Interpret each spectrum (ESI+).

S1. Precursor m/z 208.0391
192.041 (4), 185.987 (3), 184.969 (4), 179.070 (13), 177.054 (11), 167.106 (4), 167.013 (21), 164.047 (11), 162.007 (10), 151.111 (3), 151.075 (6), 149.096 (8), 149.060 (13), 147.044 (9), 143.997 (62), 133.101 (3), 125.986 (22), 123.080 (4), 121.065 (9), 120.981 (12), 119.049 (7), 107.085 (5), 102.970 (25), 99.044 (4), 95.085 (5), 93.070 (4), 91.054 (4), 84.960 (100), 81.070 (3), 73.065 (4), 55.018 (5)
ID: Likely inorganic or metal-containing ion. Estimated probability 0.80. RT = 5.2 min

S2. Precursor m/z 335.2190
335.219 (100, precursor), 317.209 (5, C18H30NaO3+ (H2O lost)), 317.173 (1), 289.217 (2), 271.205 (1), 271.122 (1), 211.094 (2, C9H16NaO4+ (C9H16 lost)), 185.153 (2, C11H21O2+ (C7H11NaO2 lost)), 171.138 (1, C10H19O2+ (C8H13NaO2 lost)), 167.143 (2, C11H19O+ (C7H13NaO3 lost)), 153.127 (1, C10H17O+ (C8H15NaO3 lost)), 151.112 (1, C10H15O+ (C8H17NaO3 lost)), 149.133 (2, C11H17+ (C7H15NaO4 lost)), 147.117 (1, C11H15+ (C7H17NaO4 lost)), 147.065 (1, C6H11O4+ (C12H21Na lost)), 135.116 (1, C10H15+), 133.101 (1, C10H13+), 129.054 (1, C6H9O3+), 125.096 (2, C8H13O+), 121.101 (2, C9H13+), 115.039 (2, C5H7O3+), 111.080 (1, C7H11O+), 111.044 (2, C6H7O2+), 109.101 (2, C8H13+), 107.085 (2, C8H11+), 101.059 (1, C5H9O2+), 99.044 (1, C5H7O2+), 95.086 (3, C7H11+), 93.070 (2, C7H9+), 89.060 (1), 87.044 (2, C4H7O2+), 85.065 (1, C5H9O+), 83.085 (1, C6H11+), 81.070 (2, C6H9+), 69.070 (2, C5H9+), 55.054 (1, C4H7+)
ID: Ion formula probably C18H32NaO4+. This scan alone may not settle the call. Estimated probability 0.74. RT = 5.2 min

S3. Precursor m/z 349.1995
349.199 (100, precursor), 331.229 (3), 331.190 (6, C20H27O4+ (H2O lost)), 308.275 (2), 307.271 (8), 265.141 (1), 251.126 (5), 165.091 (1, C10H13O2+ (C10H16O3 lost)), 163.113 (1), 161.133 (1, C12H17+ (C8H12O5 lost)), 149.096 (1, C10H13O+), 137.096 (1, C9H13O+), 135.117 (1, C10H15+), 135.081 (1, C9H11O+), 133.101 (2, C10H13+), 125.097 (3, C8H13O+), 123.081 (4, C8H11O+), 121.101 (3, C9H13+), 119.086 (8, C9H11+), 117.055 (3, C5H9O3+), 113.060 (11, C6H9O2+), 109.101 (4, C8H13+), 109.065 (3, C7H9O+), 107.085 (5, C8H11+), 101.060 (3, C5H9O2+), 99.044 (9, C5H7O2+), 95.085 (5, C7H11+), 95.049 (1, C6H7O+), 93.070 (3, C7H9+), 91.054 (3, C7H7+), 85.065 (2, C5H9O+), 83.086 (3, C6H11+), 81.070 (5, C6H9+), 71.049 (3, C4H7O+), 69.070 (1, C5H9+), 67.054 (1, C5H7+)
ID: Ion formula probably C20H29O5+. This scan alone may not settle the call. Estimated probability 0.56. RT = 5.2 min

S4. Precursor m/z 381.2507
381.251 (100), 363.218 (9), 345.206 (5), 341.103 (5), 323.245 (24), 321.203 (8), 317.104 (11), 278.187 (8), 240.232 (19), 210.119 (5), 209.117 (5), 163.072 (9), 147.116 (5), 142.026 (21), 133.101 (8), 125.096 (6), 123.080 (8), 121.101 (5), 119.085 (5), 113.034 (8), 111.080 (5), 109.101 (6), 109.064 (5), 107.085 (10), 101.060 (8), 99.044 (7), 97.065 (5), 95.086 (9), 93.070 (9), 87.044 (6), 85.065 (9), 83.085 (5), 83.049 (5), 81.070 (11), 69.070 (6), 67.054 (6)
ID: Losses from the precursor: C2H8NO4P to 240.232. By mass alone: 147.116 C11H15+, 133.101 C10H13+, 125.096 C8H13O+, 123.080 C8H11O+, 121.101 C9H13+, 119.085 C9H11+, 113.034 C4H5N2O2+, 111.080 C7H11O+, 109.101 C8H13+, 109.064 C7H9O+, 107.085 C8H11+, 101.060 C5H9O2+, 99.044 C5H7O2+, 97.065 C6H9O+, 95.086 C7H11+, 93.070 C7H9+, 87.044 C4H7O2+, 85.065 C5H9O+, 83.085 C6H11+, 83.049 C5H7O+, 81.070 C6H9+, 69.070 C5H9+, 67.054 C5H7+. No formula scored well. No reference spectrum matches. RT = 5.1 min

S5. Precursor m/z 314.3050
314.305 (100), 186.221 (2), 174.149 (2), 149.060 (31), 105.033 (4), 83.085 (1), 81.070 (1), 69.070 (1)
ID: Ion C19H40NO2+, likely [M]+ of C19H40NO2; structure open. RT = 5.2 min

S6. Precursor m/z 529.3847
511.285 (14), 482.384 (34), 355.209 (12), 342.265 (32), 341.193 (11), 227.127 (14, C12H19O4+), 213.112 (21, C11H17O4+), 189.112 (20, C9H17O4+), 175.096 (47, C8H15O4+), 157.085 (12, C8H13O3+), 145.050 (13, C6H9O4+), 143.106 (9, C8H15O2+), 140.143 (86, C9H18N+), 139.075 (16, C8H11O2+), 129.091 (17, C7H13O2+), 125.096 (37, C8H13O+), 123.117 (43, C9H15+), 111.080 (34, C7H11O+), 107.085 (18, C8H11+), 101.060 (29, C5H9O2+), 99.044 (17, C5H7O2+), 97.101 (21, C7H13+), 95.085 (11, C7H11+), 95.049 (8, C6H7O+), 93.069 (11, C7H9+), 89.060 (16), 85.065 (8, C5H9O+), 85.028 (15, C4H5O2+), 83.085 (66, C6H11+), 83.049 (10, C5H7O+), 81.070 (16, C6H9+), 69.070 (13, C5H9+), 67.054 (9, C5H7+), 59.049 (25, C3H7O+), 58.065 (100, C3H8N+), 55.054 (19, C4H7+)
ID: Ion C28H53N2O7+, likely [M+H]+ of C28H52N2O7; structure open. This scan alone may not settle the call. Estimated probability 0.80. RT = 5.3 min

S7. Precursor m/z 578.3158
543.276 (15), 525.269 (18, C27H41O10+ (2 H2O + NH3 lost)), 506.340 (15), 505.335 (33), 463.267 (9, C26H39O7+ (CH9NO5 lost)), 415.232 (20, C21H35O8+ (C6H13NO4 lost)), 401.217 (19, C20H33O8+ (C7H15NO4 lost)), 397.222 (21, C21H33O7+ (C6H15NO5 lost)), 387.200 (16, C19H31O8+ (C8H17NO4 lost)), 383.205 (10, C20H31O7+ (C7H17NO5 lost)), 373.185 (29, C18H29O8+), 369.190 (5, C19H29O7+), 363.213 (8), 355.175 (9, C18H27O7+), 245.138 (16, C12H21O5+), 231.122 (8, C11H19O5+), 228.130 (7), 227.128 (100, C12H19O4+), 213.112 (43, C11H17O4+), 199.097 (15, C10H15O4+), 189.112 (36, C9H17O4+), 185.081 (9, C9H13O4+), 175.097 (17, C8H15O4+), 157.085 (6, C8H13O3+), 153.091 (8, C9H13O2+), 143.070 (13, C7H11O3+), 139.075 (6, C8H11O2+), 125.096 (31, C8H13O+), 111.080 (9, C7H11O+), 111.044 (6, C6H7O2+), 107.086 (7, C8H11+), 97.101 (16, C7H13+), 83.085 (17, C6H11+), 67.054 (6, C5H7+), 59.049 (8, C3H7O+), 55.055 (7, C4H7+)
ID: Ion formula probably C27H48NO12+. RT = 5.2 min

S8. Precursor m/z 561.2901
543.287 (8), 525.269 (11, C27H41O10+ (2 H2O lost)), 507.256 (6), 445.255 (7), 415.232 (20, C21H35O8+ (C6H10O4 lost)), 401.219 (8), 397.222 (25, C21H33O7+ (C6H12O5 lost)), 387.202 (7, C19H31O8+ (C8H14O4 lost)), 383.206 (6, C20H31O7+ (C7H14O5 lost)), 373.185 (23, C18H29O8+ (C9H16O4 lost)), 369.191 (5, C19H29O7+ (C8H16O5 lost)), 355.175 (8, C18H27O7+), 245.138 (14, C12H21O5+), 228.131 (6), 227.127 (100, C12H19O4+), 213.112 (27, C11H17O4+), 199.096 (9, C10H15O4+), 189.112 (44, C9H17O4+), 185.081 (10, C9H13O4+), 175.096 (12, C8H15O4+), 171.102 (5, C9H15O3+), 153.091 (11, C9H13O2+), 143.070 (12, C7H11O3+), 139.076 (5, C8H11O2+), 135.081 (5, C9H11O+), 129.054 (5, C6H9O3+), 125.096 (43, C8H13O+), 111.080 (10, C7H11O+), 111.044 (7, C6H7O2+), 107.086 (9, C8H11+), 101.060 (6, C5H9O2+), 97.101 (21, C7H13+), 83.085 (12, C6H11+), 81.070 (5, C6H9+), 59.049 (19, C3H7O+), 55.054 (8, C4H7+)
ID: Ion formula probably C27H45O12+. RT = 5.2 min

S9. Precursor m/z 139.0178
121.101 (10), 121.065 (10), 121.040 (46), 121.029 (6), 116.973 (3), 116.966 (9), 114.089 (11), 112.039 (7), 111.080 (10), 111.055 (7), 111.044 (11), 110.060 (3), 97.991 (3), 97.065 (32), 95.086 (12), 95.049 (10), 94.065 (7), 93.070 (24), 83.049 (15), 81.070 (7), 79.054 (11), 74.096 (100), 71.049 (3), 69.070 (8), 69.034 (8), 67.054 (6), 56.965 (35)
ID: No formula scored well. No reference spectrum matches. RT = 5.2 min

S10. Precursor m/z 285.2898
285.290 (77, precursor), 241.235 (11), 240.232 (100, C15H30NO+ (C2H7N lost)), 150.091 (18), 137.060 (45), 120.081 (10)
ID: [M+H]+ of C17H36N2O; probably N-[3-(Dimethylamino)propyl]dodecanamide, CCCCCCCCCCCC(=O)NCCCN(C)C or a near isomer. Estimated probability 0.76. RT = 5.2 min.
Candidates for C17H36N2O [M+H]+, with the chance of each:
  N-[3-(Dimethylamino)propyl]dodecanamide, CCCCCCCCCCCC(=O)NCCCN(C)C (76%)
  none of these (24%)

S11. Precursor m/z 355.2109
355.211 (10, precursor), 312.253 (6), 308.900 (5), 200.201 (7), 189.112 (15, C9H17O4+ (C10H14O2 lost)), 168.110 (7), 167.107 (100, C10H15O2+ (C9H16O4 lost)), 156.147 (4), 155.143 (38, C10H19O+), 149.096 (12, C10H13O+), 135.117 (4), 129.055 (4), 125.096 (11, C8H13O+), 121.101 (12, C9H13+), 113.096 (3), 111.080 (3), 111.044 (4, C6H7O2+), 109.101 (6, C8H13+), 108.089 (4), 107.085 (62, C8H11+), 105.070 (3), 101.060 (5, C5H9O2+), 97.101 (7, C7H13+), 95.085 (11, C7H11+), 93.070 (9, C7H9+), 91.054 (3), 85.065 (3), 83.085 (4), 81.070 (9, C6H9+), 71.049 (7, C4H7O+), 69.070 (3), 67.054 (6, C5H7+), 55.055 (4)
ID: Ion C19H31O6+, likely [M+H]+ of C19H30O6; structure open. This scan alone may not settle the call. Estimated probability 0.81. RT = 5.2 min

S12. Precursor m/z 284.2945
284.294 (67, precursor), 267.196 (3), 266.247 (5), 253.085 (5), 249.184 (3), 240.232 (44, C15H30NO+ (C3H8 lost)), 158.190 (12, C10H24N+ (C8H14O lost)), 155.143 (4), 135.116 (3), 127.112 (100, C8H15O+ (C10H23N lost)), 121.101 (4, C9H13+ (C9H25NO lost)), 109.101 (5, C8H13+ (C10H25NO lost)), 95.085 (8, C7H11+ (C11H27NO lost)), 93.070 (4), 89.060 (3), 85.065 (11, C5H9O+ (C13H29N lost)), 84.081 (4), 83.085 (4, C6H11+), 81.070 (6, C6H9+), 71.049 (6, C4H7O+), 69.070 (6, C5H9+), 57.070 (7, C4H9+)
ID: Ion C18H38NO+, likely [M+H]+ of C18H37NO; structure open. Estimated probability 0.80. RT = 5.3 min

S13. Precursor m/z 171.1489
171.149 (100, precursor), 153.091 (3), 148.977 (16), 148.018 (14), 130.966 (5), 130.050 (24), 130.008 (6), 125.961 (3), 125.096 (3, C8H13O+ (CH6N2 lost)), 120.024 (3), 111.080 (2, C7H11O+ (C2H8N2 lost)), 111.044 (2), 109.101 (2), 107.085 (3, C8H11+ (CH8N2O lost)), 97.007 (5), 93.070 (2), 89.071 (59, C3H9N2O+ (C6H10 lost)), 84.044 (13, C4H6NO+ (C5H13N lost)), 83.085 (9, C6H11+ (C3H8N2O lost)), 73.028 (2), 72.044 (30, C3H6NO+ (C6H13N lost)), 69.070 (4, C5H9+ (C4H10N2O lost)), 57.070 (3, C4H9+ (C5H10N2O lost)), 55.054 (3, C4H7+ (C5H12N2O lost))
ID: Ion C9H19N2O+, likely [M+H]+ of C9H18N2O; structure open. Estimated probability 0.90. RT = 5.1 min.
Candidates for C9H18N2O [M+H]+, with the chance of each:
  3-Cyclohexyl-1,1-dimethylurea, CN(C)C(=O)NC1CCCCC1 (14%)
  none of these (86%)

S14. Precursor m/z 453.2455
453.246 (100, precursor), 435.328 (6), 413.267 (8), 265.141 (6, C13H22NaO4+ (C9H16O4 lost)), 227.127 (35, C12H19O4+), 211.094 (5, C9H16NaO4+), 209.115 (14, C10H18NaO3+), 189.111 (7), 163.111 (20, C11H15O+), 149.096 (5, C10H13O+), 147.116 (5, C11H15+), 145.101 (7, C11H13+), 135.117 (12, C10H15+), 135.080 (6, C9H11O+), 133.101 (6, C10H13+), 125.096 (15, C8H13O+), 123.080 (5, C8H11O+), 121.101 (6, C9H13+), 119.086 (6, C9H11+), 111.080 (4, C7H11O+), 109.101 (9, C8H13+), 107.086 (10, C8H11+), 105.070 (4, C8H9+), 101.060 (4, C5H9O2+), 99.044 (6, C5H7O2+), 97.101 (12, C7H13+), 97.065 (4, C6H9O+), 95.085 (11, C7H11+), 93.070 (9, C7H9+), 87.044 (16, C4H7O2+), 83.085 (7, C6H11+), 81.070 (8, C6H9+), 69.070 (5, C5H9+), 67.054 (7, C5H7+), 59.049 (12, C3H7O+), 55.055 (6, C4H7+)
ID: Ion formula probably C22H38NaO8+. This ion alone may not settle the call. Estimated probability 0.77. RT = 5.2 min

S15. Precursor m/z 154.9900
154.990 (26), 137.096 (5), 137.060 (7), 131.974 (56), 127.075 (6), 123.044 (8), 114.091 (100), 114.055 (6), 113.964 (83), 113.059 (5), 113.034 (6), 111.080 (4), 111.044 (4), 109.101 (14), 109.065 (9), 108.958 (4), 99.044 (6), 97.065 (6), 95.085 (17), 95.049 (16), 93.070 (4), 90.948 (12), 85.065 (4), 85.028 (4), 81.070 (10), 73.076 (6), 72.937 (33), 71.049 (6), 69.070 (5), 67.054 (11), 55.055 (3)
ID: Reads as iron adduct ion (FeC4H7N2O+). This scan alone may not settle the call. Estimated probability 0.94. RT = 5.2 min

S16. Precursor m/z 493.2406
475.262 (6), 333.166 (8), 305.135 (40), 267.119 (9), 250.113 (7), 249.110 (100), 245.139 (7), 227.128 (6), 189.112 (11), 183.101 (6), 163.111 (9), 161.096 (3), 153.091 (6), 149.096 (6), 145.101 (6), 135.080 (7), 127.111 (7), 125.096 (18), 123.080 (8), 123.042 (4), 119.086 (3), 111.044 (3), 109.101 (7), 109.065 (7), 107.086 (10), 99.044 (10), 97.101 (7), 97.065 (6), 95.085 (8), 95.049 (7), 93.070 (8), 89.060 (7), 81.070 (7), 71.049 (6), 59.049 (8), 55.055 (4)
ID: By mass alone: 149.096 C10H13O+, 145.101 C11H13+, 135.080 C9H11O+, 127.111 C8H15O+, 125.096 C8H13O+, 123.080 C8H11O+, 109.101 C8H13+, 109.065 C7H9O+, 107.086 C8H11+, 99.044 C5H7O2+, 97.101 C7H13+, 97.065 C6H9O+, 95.085 C7H11+, 95.049 C6H7O+, 93.070 C7H9+, 89.060 C4H9O2+, 81.070 C6H9+, 71.049 C4H7O+, 59.049 C3H7O+. Candidate ion formulas, none certain: C24H38NaO9+ (92% of fragment height). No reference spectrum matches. RT = 5.2 min

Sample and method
Mass spectrometer: Q Exactive
Run type: pooled QC
Method: C18 positive ESI Q Exactive Plus
Study: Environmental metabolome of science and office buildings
